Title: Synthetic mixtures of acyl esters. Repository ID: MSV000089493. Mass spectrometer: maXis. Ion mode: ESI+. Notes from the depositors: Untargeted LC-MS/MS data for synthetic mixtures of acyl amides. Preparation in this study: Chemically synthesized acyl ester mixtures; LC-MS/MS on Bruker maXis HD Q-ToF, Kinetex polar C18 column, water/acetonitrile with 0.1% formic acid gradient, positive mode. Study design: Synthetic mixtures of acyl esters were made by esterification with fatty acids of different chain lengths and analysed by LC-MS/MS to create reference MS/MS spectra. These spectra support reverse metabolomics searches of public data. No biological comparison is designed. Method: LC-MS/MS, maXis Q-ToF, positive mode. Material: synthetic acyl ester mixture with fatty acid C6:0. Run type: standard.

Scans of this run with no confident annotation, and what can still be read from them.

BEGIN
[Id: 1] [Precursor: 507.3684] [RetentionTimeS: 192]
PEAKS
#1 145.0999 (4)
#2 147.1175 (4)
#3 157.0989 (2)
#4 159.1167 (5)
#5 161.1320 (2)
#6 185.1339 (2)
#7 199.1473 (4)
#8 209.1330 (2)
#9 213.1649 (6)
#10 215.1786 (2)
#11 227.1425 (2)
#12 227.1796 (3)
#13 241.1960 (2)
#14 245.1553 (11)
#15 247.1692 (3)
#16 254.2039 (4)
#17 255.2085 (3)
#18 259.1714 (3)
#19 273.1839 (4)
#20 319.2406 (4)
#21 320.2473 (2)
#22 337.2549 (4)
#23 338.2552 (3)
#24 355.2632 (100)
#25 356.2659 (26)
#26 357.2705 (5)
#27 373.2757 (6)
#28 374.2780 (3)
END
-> Tentative composition C30H51O6+. This ion alone may not settle the call. Some main peaks are unassigned, so the spectrum may be mixed.

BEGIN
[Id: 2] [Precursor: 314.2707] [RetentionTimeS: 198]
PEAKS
#1 149.1324 (4)
#2 156.1742 (9) (C10H22N+)
#3 163.1487 (37) (C12H19+)
#4 181.1584 (35) (C12H21O+)
#5 182.1650 (5)
#6 198.1848 (100) (C12H24NO+)
#7 199.1886 (17)
#8 216.1924 (5)
END
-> Tentative composition C18H36NO3+. (p = 0.53)

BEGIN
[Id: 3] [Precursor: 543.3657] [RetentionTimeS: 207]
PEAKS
#1 356.2663 (4)
#2 413.2664 (71) (C24H38NaO4+)
#3 414.2668 (19)
#4 427.2276 (5)
#5 427.2679 (21)
#6 428.2631 (7)
#7 431.2734 (5)
#8 432.2753 (5)
#9 543.3649 (100) (C31H52NaO6+ precursor)
END
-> Likely formula C31H52O6 ([M+Na]+, ion C31H52NaO6+). Likely class: Steroids and steroid derivatives. This ion alone may not settle the call. (p = 0.76)

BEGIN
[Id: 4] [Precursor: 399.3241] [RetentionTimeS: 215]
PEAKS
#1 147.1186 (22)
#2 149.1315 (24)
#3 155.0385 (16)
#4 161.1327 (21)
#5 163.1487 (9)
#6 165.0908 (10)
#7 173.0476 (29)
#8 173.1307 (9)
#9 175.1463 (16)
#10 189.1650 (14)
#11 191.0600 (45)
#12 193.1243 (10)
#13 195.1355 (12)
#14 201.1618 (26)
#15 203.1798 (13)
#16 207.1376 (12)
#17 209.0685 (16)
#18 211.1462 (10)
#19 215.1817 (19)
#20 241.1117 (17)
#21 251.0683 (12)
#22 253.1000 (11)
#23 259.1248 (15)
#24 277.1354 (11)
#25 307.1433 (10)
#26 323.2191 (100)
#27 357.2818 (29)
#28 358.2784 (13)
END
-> Tentative composition C27H43O2+. A better scan would help confirm this.

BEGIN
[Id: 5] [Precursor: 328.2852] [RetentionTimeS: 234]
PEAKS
#1 149.1299 (1)
#2 153.1289 (4)
#3 153.1654 (4)
#4 156.1385 (3)
#5 170.1536 (4) (C10H20NO+)
#6 170.1909 (12) (C11H24N+)
#7 171.1945 (2)
#8 177.1635 (37) (C13H21+)
#9 178.1679 (8)
#10 186.2205 (1)
#11 194.1936 (3)
#12 195.1745 (42) (C13H23O+)
#13 196.1794 (3)
#14 212.2010 (100) (C13H26NO+)
#15 213.2043 (12)
#16 214.2064 (2)
#17 230.2104 (7) (C13H28NO2+ loss of C6H10O)
#18 231.2158 (2)
#19 326.3824 (5)
END
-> Likely formula C19H37NO3 ([M+H]+, ion C19H38NO3+). (p = 0.84)

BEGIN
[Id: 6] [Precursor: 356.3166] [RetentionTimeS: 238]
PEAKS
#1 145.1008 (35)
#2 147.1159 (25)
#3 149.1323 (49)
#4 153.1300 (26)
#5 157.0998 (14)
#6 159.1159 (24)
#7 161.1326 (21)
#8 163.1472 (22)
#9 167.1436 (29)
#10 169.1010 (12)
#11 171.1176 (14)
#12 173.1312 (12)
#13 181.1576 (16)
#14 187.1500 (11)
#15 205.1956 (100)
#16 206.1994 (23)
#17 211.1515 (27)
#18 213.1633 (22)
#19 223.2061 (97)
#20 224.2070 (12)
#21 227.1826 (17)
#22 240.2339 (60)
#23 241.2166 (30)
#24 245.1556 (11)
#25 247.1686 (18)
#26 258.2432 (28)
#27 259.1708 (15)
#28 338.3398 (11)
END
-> Tentative composition C21H42NO3+. A better scan would help confirm this.

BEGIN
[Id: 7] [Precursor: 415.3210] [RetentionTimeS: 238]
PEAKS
#1 145.1028 (20)
#2 147.1154 (17)
#3 157.1014 (11) (C12H13+)
#4 159.1161 (33) (C12H15+)
#5 161.1340 (12)
#6 171.1165 (12) (C13H15+)
#7 173.1329 (19) (C13H17+)
#8 185.1326 (17) (C14H17+)
#9 187.1483 (14) (C14H19+)
#10 199.1489 (32)
#11 201.1657 (14)
#12 209.1328 (9) (C16H17+)
#13 211.1483 (17) (C16H19+)
#14 213.1646 (34)
#15 225.1652 (18)
#16 227.1433 (15) (C16H19O+)
#17 227.1816 (23)
#18 228.1850 (9)
#19 229.1584 (11) (C16H21O+)
#20 241.1966 (13)
#21 245.1529 (30) (C16H21O2+)
#22 254.2023 (12) (C19H26+•)
#23 319.2415 (13) (C24H31+ loss of C3H12O3)
#24 337.2506 (32) (C24H33O+ loss of C3H10O2)
#25 355.2637 (100) (C24H35O2+ loss of C3H8O)
#26 356.2678 (38)
#27 397.3115 (44)
#28 398.3109 (16)
END
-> Tentatively CC(C)OC(=O)CCC(C)C1CCC2C3C(O)CC4CC(O)CCC4(C)C3CC(O)C12C or a related isomer (C27H46O5, [M+H-2H2O]+). (p = 0.51).
Chance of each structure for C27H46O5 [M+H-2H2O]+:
CC(C)OC(=O)CCC(C)C1CCC2C3C(O)CC4CC(O)CCC4(C)C3CC(O)C12C, p=0.39
CCCOC(=O)CCC(C)C1CCC2C3C(O)CC4CC(O)CCC4(C)C3CC(O)C12C, p=0.12
CC(C)OC1CCC2(C)C(C1)CC(O)C1C2CC(O)C2(C)C(C(C)CCC(=O)O)CCC12, p=0.06
other, p=0.43

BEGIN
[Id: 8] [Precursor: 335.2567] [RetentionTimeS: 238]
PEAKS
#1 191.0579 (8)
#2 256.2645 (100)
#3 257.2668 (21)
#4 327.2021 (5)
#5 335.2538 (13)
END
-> Tentative composition C19H36NaO3+. This ion alone may not settle the call. Some main peaks are unassigned, so the spectrum may be mixed.
